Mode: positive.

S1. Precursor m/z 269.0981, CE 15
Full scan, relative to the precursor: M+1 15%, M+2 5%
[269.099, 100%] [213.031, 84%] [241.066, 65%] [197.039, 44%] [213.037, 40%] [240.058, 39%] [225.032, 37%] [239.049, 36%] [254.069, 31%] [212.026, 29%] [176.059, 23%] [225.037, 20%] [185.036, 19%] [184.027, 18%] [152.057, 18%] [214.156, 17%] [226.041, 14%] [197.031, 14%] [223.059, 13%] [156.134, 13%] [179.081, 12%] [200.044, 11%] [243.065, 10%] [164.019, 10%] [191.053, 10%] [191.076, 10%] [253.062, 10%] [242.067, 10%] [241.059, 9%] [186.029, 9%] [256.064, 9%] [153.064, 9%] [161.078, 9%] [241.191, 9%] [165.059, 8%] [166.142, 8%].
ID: Losses from the precursor: C2H4 to 241.066, C4H8 to 213.037, C6H6 to 191.053. Best ion formula, uncertain: C17H17OS+. RT = 12.7 min

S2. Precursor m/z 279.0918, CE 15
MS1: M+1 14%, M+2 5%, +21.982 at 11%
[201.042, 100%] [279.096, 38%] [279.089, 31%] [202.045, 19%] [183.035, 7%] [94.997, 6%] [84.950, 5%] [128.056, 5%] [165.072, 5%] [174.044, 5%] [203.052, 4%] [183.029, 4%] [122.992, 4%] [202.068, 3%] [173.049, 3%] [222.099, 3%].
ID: Ion formula C18H16OP+; adduct and structure open. A better scan would help confirm this. Much of the strong signal is not assigned to this ion. RT = 12.7 min

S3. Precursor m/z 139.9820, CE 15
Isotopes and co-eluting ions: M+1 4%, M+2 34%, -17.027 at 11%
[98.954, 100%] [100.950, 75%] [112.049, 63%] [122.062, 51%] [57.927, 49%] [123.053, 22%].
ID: Likely inorganic or metal-containing ion. Confidence 0.80. RT = 12.7 min

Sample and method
Instrument: Waters SYNAPT G2-S
